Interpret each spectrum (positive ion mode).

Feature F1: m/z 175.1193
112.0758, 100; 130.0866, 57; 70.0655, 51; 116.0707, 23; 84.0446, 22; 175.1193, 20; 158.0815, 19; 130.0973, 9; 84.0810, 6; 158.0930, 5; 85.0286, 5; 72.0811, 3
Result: Composition C6H15N4O2+; not identified further. Retention 1.4 min.

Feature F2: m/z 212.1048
125.0000, 100 = C2H6O4P+ (loss of C5H13N); 212.1050, 67 = C7H19NO4P+ precursor; 86.0966, 64 = C5H12N+; 153.0314, 22 = C4H10O4P+ (*CCOP(=O)(O)OCC); 184.0737, 19 = C5H15NO4P+ phosphocholine head group; 98.9844, 6 = H4O4P+; 71.0734, 4
Result: [M]+ of C7H19NO4P, probably 2-[ethoxy(hydroxy)phosphoryl]oxyethyl-trimethylazanium, CCOP(=O)(O)OCC[N+](C)(C)C. Retention 1.4 min.
Structure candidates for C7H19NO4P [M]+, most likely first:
  2-[ethoxy(hydroxy)phosphoryl]oxyethyl-trimethylazanium, CCOP(=O)(O)OCC[N+](C)(C)C 0.78
  not listed 0.22

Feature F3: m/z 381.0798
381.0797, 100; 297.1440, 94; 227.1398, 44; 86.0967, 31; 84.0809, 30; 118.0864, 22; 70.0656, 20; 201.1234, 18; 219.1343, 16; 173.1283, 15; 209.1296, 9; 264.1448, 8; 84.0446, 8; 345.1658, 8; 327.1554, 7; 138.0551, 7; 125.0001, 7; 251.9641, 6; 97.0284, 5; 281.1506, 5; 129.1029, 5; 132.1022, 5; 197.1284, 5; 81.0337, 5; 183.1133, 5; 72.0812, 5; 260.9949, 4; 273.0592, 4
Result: By mass alone: 138.0551 C7H8NO2+, 132.1022 C6H14NO2+, 129.1029 C6H13N2O+, 118.0864 C5H12NO2+, 97.0284 C5H5O2+, 86.0967 C5H12N+, 84.0809 C5H10N+, 84.0446 C4H6NO+, 81.0337 C5H5O+, 72.0812 C4H10N+, 70.0656 C4H8N+. Retention 1.4 min.

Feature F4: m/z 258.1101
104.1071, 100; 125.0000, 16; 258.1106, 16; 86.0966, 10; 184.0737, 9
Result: Ranked ion formulas (unconfirmed): C8H21NO6P+ 0.68; C10H21KNO4+ 0.10; C13H17NNaO3+ 0.09. Assuming C8H21NO6P+: fragment formulas: 184.0737 C5H15NO4P+, 125.0000 C2H6O4P+, 104.1071 C5H14NO+, 86.0966 C5H12N+. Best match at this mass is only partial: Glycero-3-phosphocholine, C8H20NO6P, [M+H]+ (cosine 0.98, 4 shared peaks). Retention 1.7 min.

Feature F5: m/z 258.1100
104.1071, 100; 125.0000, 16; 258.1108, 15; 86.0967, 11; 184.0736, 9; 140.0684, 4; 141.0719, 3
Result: By mass alone: 104.1071 C5H14NO+, 86.0967 C5H12N+. Ranked ion formulas (unconfirmed): C8H21NO6P+ 0.43; C10H21KNO4+ 0.11. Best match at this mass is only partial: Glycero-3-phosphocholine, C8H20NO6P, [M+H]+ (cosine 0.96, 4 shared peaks). Retention 1.8 min.

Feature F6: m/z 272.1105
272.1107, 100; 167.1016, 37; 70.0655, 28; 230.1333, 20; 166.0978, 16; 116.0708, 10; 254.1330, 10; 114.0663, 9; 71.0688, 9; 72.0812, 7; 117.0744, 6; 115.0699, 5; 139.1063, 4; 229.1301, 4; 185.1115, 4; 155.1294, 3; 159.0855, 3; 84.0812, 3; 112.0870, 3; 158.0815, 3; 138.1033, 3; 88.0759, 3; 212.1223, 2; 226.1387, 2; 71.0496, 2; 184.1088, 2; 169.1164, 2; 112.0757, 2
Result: Composition C10H19NNaO6+; not identified further. Another ion of the same compound would help confirm this. Retention 1.8 min.

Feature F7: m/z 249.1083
120.0657, 100 = C4H10NO3+ (*NC(C(=O)O)C(C)O); 84.0446, 75 = C4H6NO+; 74.0604, 68 = C3H8NO+; 102.0551, 55 = C4H8NO2+ (*CCC(N)C(=O)O); 231.0979, 20 = C9H15N2O5+ (loss of H2O); 130.0501, 20 = C5H8NO3+ (*C(=O)CCC(N)C(=O)O); 186.0764, 14 = C8H12NO4+ (loss of CH5NO2); 249.1080, 13 = C9H17N2O6+ precursor; 140.0708, 10 = C7H10NO2+; 232.0820, 9 = C9H14NO6+ (loss of NH3); 185.0923, 7 = C8H13N2O3+ (loss of CH2O2 + H2O); 85.0286, 6 = C4H5O2+; 86.0320, 2; 168.0657, 2; 134.0273, 2
Result: [M+H]+ of C9H16N2O6, probably gamma-glutamylthreonine, CC(O)C(NC(=O)CCC(N)C(=O)O)C(=O)O. Retention 1.7 min.
Structure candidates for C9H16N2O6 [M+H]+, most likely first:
  gamma-glutamylthreonine, CC(O)C(NC(=O)CCC(N)C(=O)O)C(=O)O 0.77
  not listed 0.23

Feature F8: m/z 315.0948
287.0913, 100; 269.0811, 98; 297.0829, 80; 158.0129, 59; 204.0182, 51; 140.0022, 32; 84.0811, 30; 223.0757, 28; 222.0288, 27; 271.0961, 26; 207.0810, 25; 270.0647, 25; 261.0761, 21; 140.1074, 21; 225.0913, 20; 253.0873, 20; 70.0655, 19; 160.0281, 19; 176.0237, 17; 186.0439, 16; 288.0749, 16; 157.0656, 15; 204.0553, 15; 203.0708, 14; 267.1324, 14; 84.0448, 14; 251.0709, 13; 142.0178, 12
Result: Likely calcium adduct ion: CaC10H22NO6Na+. Retention 1.4 min.

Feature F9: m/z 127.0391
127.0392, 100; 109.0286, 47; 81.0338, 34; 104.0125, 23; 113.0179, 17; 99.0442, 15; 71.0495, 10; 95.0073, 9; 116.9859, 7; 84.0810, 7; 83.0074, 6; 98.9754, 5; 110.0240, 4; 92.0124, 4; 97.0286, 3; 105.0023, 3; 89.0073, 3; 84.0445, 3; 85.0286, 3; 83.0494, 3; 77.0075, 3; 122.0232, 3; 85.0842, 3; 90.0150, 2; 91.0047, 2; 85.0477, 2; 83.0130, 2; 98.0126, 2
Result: Neutral losses: H2O to 109.0286, CO to 99.0442, CH2O2 to 81.0338. By mass alone: 109.0286 C6H5O2+, 99.0442 C5H7O2+, 97.0286 C5H5O2+, 85.0286 C4H5O2+, 83.0494 C5H7O+, 83.0130 C4H3O2+, 81.0338 C5H5O+, 71.0495 C4H7O+. Retention 1.6 min.

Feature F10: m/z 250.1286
138.0551, 100 = C7H8NO2+; 126.0551, 90 = C6H8NO2+; 84.0446, 70 = C4H6NO+; 204.0870, 34 = C8H14NO5+ (loss of C2H6O); 168.0658, 28 = C8H10NO3+ (loss of C2H10O3); 144.0657, 28 = C6H10NO3+; 148.0606, 25 = C5H10NO4+; 98.0602, 21 = C5H8NO+; 186.0764, 20 = C8H12NO4+ (loss of C2H8O2); 130.0501, 17 = C5H8NO3+; 96.0445, 16 = C5H6NO+; 118.0863, 11 = C5H12NO2+; 114.0551, 11 = C5H8NO2+; 85.0286, 10 = C4H5O2+; 142.0500, 10; 214.0711, 10; 140.0708, 9 = C7H10NO2+; 102.0551, 9 = C4H8NO2+; 190.0714, 7 = C7H12NO5+ (loss of C3H8O); 150.0551, 6 = C8H8NO2+; 84.0810, 5 = C5H10N+; 172.0603, 5 = C7H10NO4+ (loss of C3H10O2); 186.1127, 5 = C9H16NO3+ (loss of CH2O2 + H2O); 97.0287, 4 = C5H5O2+; 160.0609, 4 = C6H10NO4+ (loss of C4H10O2); 109.0286, 4; 103.0390, 4; 196.0607, 4
Result: [M+H]+ of C10H19NO6; a weak lead is CCOC1OC(CO)C(O)C(O)C1NC(C)=O or something close to it. Likely class: Organooxygen compounds. Retention 1.5 min.
Structure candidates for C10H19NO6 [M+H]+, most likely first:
  CCOC1OC(CO)C(O)C(O)C1NC(C)=O 0.39
  not listed 0.61

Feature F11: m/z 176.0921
84.0447, 100 = C4H6NO+ (loss of C3H8O3); 130.0865, 35 = C6H12NO2+ (loss of CH2O2); 130.0501, 30 = C5H8NO3+ (loss of C2H6O); 176.0922, 6 = C7H14NO4+ precursor; 85.0286, 6 = C4H5O2+ (loss of C3H9NO2); 131.0341, 5 = C5H7O4+ (loss of C2H7N); 102.0551, 4; 112.0759, 3; 159.0657, 3
Result: [M+H]+ of C7H13NO4, probably Poly(gamma-ethyl L-glutamate), CCOC(=O)CCC(N)C(=O)O. Retention 1.9 min.
Structure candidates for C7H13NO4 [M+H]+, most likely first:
  Poly(gamma-ethyl L-glutamate), CCOC(=O)CCC(N)C(=O)O 0.77
  not listed 0.23

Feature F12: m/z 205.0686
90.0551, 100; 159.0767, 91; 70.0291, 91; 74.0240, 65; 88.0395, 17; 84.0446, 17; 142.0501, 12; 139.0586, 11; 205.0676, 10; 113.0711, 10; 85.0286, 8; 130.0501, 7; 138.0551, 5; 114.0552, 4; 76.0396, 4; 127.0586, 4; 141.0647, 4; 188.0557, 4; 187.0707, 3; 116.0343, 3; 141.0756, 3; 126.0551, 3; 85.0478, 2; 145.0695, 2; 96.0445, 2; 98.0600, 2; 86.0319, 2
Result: Best ion formula, uncertain: C6H14NaO6+. The call may need more than this one scan. Much of the strong signal is not assigned to this ion. Retention 1.6 min.

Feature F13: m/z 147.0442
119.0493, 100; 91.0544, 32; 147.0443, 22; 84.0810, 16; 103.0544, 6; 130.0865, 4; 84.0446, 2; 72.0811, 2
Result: Neutral losses: CO to 119.0493. By mass alone: 103.0544 C8H7+, 91.0544 C7H7+, 84.0810 C5H10N+. Retention 1.9 min.

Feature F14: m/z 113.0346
113.0346, 100 = C4H5N2O2+ precursor; 70.0291, 35 = C3H4NO+ (loss of HNCO); 96.0081, 28 = C4H2NO2+ (loss of NH3); 95.0241, 4 = C4H3N2O+ (loss of H2O)
Result: [M+H]+ of C4H4N2O2, probably Uracil, O=c1cc[nH]c(=O)[nH]1. Likely class: Diazines. Retention 1.7 min.
Structure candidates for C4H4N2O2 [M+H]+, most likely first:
  Uracil, O=c1cc[nH]c(=O)[nH]1 0.80
  not listed 0.20

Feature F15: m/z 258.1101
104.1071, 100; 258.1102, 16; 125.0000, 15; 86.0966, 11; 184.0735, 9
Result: Ranked ion formulas (unconfirmed): C8H21NO6P+ 0.69; C10H21KNO4+ 0.10; C13H17NNaO3+ 0.09. Assuming C8H21NO6P+: assigned ions: 184.0735 C5H15NO4P+, 125.0000 C2H6O4P+, 104.1071 C5H14NO+, 86.0966 C5H12N+. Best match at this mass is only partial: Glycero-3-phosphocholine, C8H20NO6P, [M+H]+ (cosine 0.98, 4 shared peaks). Retention 1.5 min.

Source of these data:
Organism: Penicillium
Instrument: Q Exactive
Sample: extract: methanol-water (1:1); time: 24 h; method: Scherzo column, positive ESI, Q Exactive; material: fungal Mycelia
Data set: Tomato Endophyte Positive Mode
